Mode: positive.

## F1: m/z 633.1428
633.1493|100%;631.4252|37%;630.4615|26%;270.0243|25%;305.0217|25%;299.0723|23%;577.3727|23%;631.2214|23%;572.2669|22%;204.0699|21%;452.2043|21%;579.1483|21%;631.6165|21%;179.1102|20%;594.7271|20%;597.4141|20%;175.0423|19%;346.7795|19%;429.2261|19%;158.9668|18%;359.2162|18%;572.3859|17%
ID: Ion formula probably C27H30NaO16+. A better scan would help confirm this. Some main peaks are unassigned, so the spectrum may be mixed. Retention 7.8 min.

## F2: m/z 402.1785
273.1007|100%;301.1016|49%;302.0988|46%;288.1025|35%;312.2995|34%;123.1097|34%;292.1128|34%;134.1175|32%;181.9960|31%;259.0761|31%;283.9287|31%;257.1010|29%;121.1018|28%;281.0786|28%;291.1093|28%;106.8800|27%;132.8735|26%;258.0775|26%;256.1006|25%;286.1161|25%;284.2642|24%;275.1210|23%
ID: Tentatively COc1ccccc1-c1nc(C(=O)NCC2CCCO2)cc2c1[nH]c1ccccc12 or a related isomer (C24H23N3O3, [M+H]+). Retention 6.4 min.

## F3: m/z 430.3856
311.2926|100% [C20H39O2+ (C5H13NO2 lost)];312.3044|41%;371.1816|19%;301.1447|13%;193.0742|12%;146.8866|12%;313.3008|11%;427.3399|10%;368.1700|8%;303.0861|7%;187.9373|7%;361.1579|7%;386.1498|7%;194.9287|6%;309.1794|6%;310.3038|6%;310.9036|3%;311.7815|3%
ID: Ion formula probably C25H52NO4+. A better scan would help confirm this. Retention 6.3 min.

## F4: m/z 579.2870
301.1426|100%;302.1433|21%;245.0784|11% [C12H14NaO4+];303.1561|7% [C16H24NaO4+];238.2974|4%;193.1267|4%;299.2446|4%;280.9050|3%;301.0512|3%;134.8445|3%;245.1076|3%;132.9216|3%;286.0857|3%;301.0732|3%;576.3835|3%;216.9241|3%;226.9452|3%;304.2785|3%;319.1590|3%;371.1587|3%;410.1458|3%;239.8761|3%
ID: Ion formula probably C32H44NaO8+. A better scan would help confirm this. Retention 6.3 min.
Ranked candidates for C16H22O4 [2M+Na]+: Dibutyl phthalate, CCCCOC(=O)c1ccccc1C(=O)OCCCC, p=0.30 | Diisobutyl phthalate, CC(C)COC(=O)c1ccccc1C(=O)OCC(C)C, p=0.10 | something else, p=0.60

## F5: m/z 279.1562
149.0248|100% [C8H5O3+ (C8H18O lost)];121.0282|19% [C7H5O2+ (C9H18O2 lost)];122.0322|15%;149.9898|9%;148.9126|8%;121.0098|7%;150.0273|7%;144.9609|7%;120.0462|7%;151.0331|6%;203.0790|6%;131.9436|6%;262.1454|5%;148.9977|5%;251.1490|5%;152.1874|5%;148.8276|4%;123.8550|4%;169.9609|4%;149.1726|3%;260.9609|3%;210.9999|2%
ID: C16H23O4+; most likely C16H22O4 as [M+H]+. No structure assigned. A better scan would help confirm this. Retention 6.3 min.
Ranked candidates for C16H22O4 [M+H]+: Diisobutyl phthalate, CC(C)COC(=O)c1ccccc1C(=O)OCC(C)C, p=0.08 | Octyl hydrogen phthalate, CCCCCCCCOC(=O)c1ccccc1C(=O)O, p=0.07 | Dibutyl phthalate, CCCCOC(=O)c1ccccc1C(=O)OCCCC, p=0.05 | something else, p=0.80

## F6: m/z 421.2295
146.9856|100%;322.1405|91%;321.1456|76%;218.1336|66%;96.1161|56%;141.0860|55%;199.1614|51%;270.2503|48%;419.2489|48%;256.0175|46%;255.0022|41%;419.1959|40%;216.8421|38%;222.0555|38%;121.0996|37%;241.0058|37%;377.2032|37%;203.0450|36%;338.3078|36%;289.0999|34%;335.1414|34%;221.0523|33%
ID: [M+Na]+ of C18H39O7P; best candidate, uncertain: Tri(butoxyethyl)phosphate, CCCCOCCOP(=O)(OCCOCCCC)OCCOCCCC. Some main peaks are unassigned, so the spectrum may be mixed. Retention 6.1 min.

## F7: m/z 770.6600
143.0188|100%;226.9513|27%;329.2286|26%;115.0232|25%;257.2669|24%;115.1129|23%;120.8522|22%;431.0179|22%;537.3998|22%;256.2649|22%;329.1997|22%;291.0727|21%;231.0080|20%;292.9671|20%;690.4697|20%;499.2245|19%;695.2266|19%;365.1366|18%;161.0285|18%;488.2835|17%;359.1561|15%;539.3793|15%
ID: Ion formula probably C49H88NO5+. A better scan would help confirm this. Some main peaks are unassigned, so the spectrum may be mixed. Retention 7.0 min.

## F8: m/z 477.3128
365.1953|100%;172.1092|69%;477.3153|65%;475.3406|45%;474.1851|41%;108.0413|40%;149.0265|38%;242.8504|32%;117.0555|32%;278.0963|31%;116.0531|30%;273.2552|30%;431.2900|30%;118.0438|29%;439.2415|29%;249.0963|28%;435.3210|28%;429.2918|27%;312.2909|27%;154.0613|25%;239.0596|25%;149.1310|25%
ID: Ion formula probably C26H46NaO6+. A better scan would help confirm this. Some main peaks are unassigned, so the spectrum may be mixed. Retention 8.0 min.

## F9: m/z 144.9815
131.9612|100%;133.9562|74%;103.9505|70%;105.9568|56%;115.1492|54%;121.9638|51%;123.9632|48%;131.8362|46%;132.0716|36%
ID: Ion formula probably C5H2N2NaS+. A better scan would help confirm this. Some main peaks are unassigned, so the spectrum may be mixed. Retention 7.9 min.

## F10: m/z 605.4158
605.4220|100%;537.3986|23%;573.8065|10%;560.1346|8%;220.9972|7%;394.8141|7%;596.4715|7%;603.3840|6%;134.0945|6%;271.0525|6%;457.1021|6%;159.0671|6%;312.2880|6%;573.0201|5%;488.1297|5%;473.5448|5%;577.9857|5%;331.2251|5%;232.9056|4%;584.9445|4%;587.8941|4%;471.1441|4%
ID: Ion formula probably C30H62NaO10+. This ion alone may not settle the call. Retention 6.4 min.

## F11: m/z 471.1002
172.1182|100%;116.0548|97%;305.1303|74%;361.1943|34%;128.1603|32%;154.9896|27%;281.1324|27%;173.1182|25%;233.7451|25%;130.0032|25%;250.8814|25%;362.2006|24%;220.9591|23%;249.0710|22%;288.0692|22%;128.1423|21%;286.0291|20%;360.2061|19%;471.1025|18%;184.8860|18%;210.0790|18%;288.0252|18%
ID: By mass alone: 128.1423 C8H18N+. No formula scored well. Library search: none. Retention 8.1 min.

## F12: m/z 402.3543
283.2636|100% [C18H35O2+ (C5H13NO2 lost)];284.2721|19%;166.1192|14%;251.0763|14%;353.1089|13%;179.1503|12%;143.0692|12% [C7H11O3+];243.0895|12%;257.1180|12%;285.2682|12%;312.8542|11%;363.2601|11%;132.0945|10%;402.3489|10%;133.0914|10%;275.1110|10%;295.0590|9%;141.9382|9%;194.9870|8%;285.1035|8%;171.0289|8%;283.7542|8%
ID: Ion formula probably C23H48NO4+. A better scan would help confirm this. Retention 5.9 min.

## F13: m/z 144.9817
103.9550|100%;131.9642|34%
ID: Likely inorganic or metal-containing ion. A better scan would help confirm this. Retention 6.4 min.

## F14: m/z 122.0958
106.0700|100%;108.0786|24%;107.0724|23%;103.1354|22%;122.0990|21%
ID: Composition C8H12N+; not identified further. A better scan would help confirm this. Some main peaks are unassigned, so the spectrum may be mixed. Retention 8.0 min.

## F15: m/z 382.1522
257.1094|100% [C18H13N2+ (C6H7NO2 lost)];133.0663|37% [C9H9O+];258.1134|30%;243.0906|22% [C17H11N2+ (C7H9NO2 lost)];256.3196|18%;284.1331|17%;241.0873|15%;257.0530|15%;229.9443|14%;302.1367|14%;179.9290|14%;323.1573|13% [C23H19N2+ (CHNO2 lost)];105.0749|13%;303.1355|13%;367.1511|13%;285.1069|13%;295.1992|13%;275.1175|12% [C18H15N2O+ (C6H5NO lost)];119.0820|11%;134.0714|11%;256.1220|11%;303.1096|11%
ID: Ion formula probably C24H20N3O2+. Retention 6.0 min.
Ranked candidates for C24H19N3O2 [M+H]+: Cc1ccc(-c2nc(C(=O)NCc3ccco3)cc3c2[nH]c2ccccc23)cc1, p=0.33 | something else, p=0.67

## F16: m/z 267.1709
98.9845|100% [H4O4P+ (C12H24 lost)];145.1095|15%;97.9906|14%;225.1409|13%;148.0928|12%;100.9841|12%;145.0855|11%;222.1259|11%;133.0643|10%;98.9088|9%;183.0581|9%;224.1208|8%;141.9359|8%;139.1142|4%
ID: Ion formula probably C12H28O4P+. Retention 5.8 min.

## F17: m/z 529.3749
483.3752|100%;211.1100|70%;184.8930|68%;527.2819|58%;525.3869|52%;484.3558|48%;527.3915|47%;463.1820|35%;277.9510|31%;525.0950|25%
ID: Losses from the precursor: CH3NO to 484.3558, CH2O2 to 483.3752. No formula scored well. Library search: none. Retention 7.5 min.

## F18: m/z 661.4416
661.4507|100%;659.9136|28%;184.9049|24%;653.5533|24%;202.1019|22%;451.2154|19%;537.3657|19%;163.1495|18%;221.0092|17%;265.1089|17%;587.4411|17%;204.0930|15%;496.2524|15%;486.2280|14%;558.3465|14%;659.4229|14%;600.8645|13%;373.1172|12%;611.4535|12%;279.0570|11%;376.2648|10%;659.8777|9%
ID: Losses from the precursor: C2H2O3 to 587.4411. By mass alone: 163.1495 C12H19+. No formula scored well. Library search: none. Retention 7.4 min.

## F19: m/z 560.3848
448.2732|100% [C23H39NNaO6+ (C8H16 lost)];388.2468|93% [C21H35NNaO4+ (C10H20O2 lost)];226.9508|86%;162.1311|81%;500.3668|80% [C29H51NNaO4+ (C2H4O2 lost)];234.1109|75%;487.4471|70%;251.2020|64% [C16H27O2+];254.8872|63%;276.1219|63%;255.0429|60%;125.0582|59%;239.0933|57% [C12H15O5+];254.1394|57%;296.9006|54%;216.0949|52%;315.1496|52%;370.0085|52%;492.9818|52%;389.2449|51%;495.3090|51%;190.1370|49%
ID: Ion formula probably C31H55NNaO6+. A better scan would help confirm this. Retention 8.0 min.

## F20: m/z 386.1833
257.1096|100% [C18H13N2+ (C6H11NO2 lost)];275.1197|41% [C18H15N2O+ (C6H9NO lost)];242.0847|32%;256.0988|26%;324.3295|26%;258.1128|21%;259.1039|15%;283.2714|14%;134.0667|14%;270.0177|13%;230.8958|13%;328.1926|13%;221.8916|12%;365.3225|12%;224.1831|11%;313.1991|11%;276.1152|11% [C17H14N3O+ (C7H10O lost)];112.9027|10%;255.0877|10%;284.1263|10%;218.2303|10%;285.1042|10% [C19H13N2O+ (C5H11NO lost)]
ID: Tentatively Cc1ccc(-c2nc(C(=O)NCC3CCCO3)cc3c2[nH]c2ccccc23)cc1 or a related isomer (C24H23N3O2, [M+H]+). Retention 6.1 min.
Ranked candidates for C24H23N3O2 [M+H]+: Cc1ccc(-c2[nH]c(C(=O)NCC3CCCO3)cc3c4ccccc4nc2-3)cc1, p=0.15 | Cc1ccccc1-c1[nH]c(C(=O)NCC2CCCO2)cc2c3ccccc3nc1-2, p=0.13 | Cc1ccccc1-c1nc(C(=O)NCC2CCCO2)cc2c1[nH]c1ccccc12, p=0.12 | Cc1ccc(-c2nc(C(=O)NCC3CCCO3)cc3c2[nH]c2ccccc23)cc1, p=0.10 | something else, p=0.50

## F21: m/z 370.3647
142.1604|100% [C9H20N+];100.1137|66% [C6H14N+];202.1788|40% [C11H24NO2+ (C12H24 lost)];370.3620|34%;324.3304|28% [C21H42NO+ (C2H6O lost)];143.1657|22%;101.1153|14%;217.9250|14%;198.8329|14%;133.1007|12% [C10H13+];104.0593|11%;122.8316|11%;130.0461|11%;144.1654|10%;353.8389|10%;126.8768|9%;155.1505|8%;134.0392|8%;199.0378|8%;203.1925|8%;327.1951|7%;283.2718|7%
ID: Ion formula probably C23H48NO2+. A better scan would help confirm this. Retention 6.1 min.

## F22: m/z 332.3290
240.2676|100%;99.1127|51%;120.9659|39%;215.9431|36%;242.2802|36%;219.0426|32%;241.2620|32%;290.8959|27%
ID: Tentatively Benzyl-dimethyl-tetradecylammonium, CCCCCCCCCCCCCC[N+](C)(C)Cc1ccccc1 or a related isomer (C23H42N, [M]+). Retention 6.0 min.

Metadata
Acquired on: maXis
Method: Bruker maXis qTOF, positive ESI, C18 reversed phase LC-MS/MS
Run type: standard
Material: natural product library compound MLS001146633
Study: NIH Natural Products Library
Accession: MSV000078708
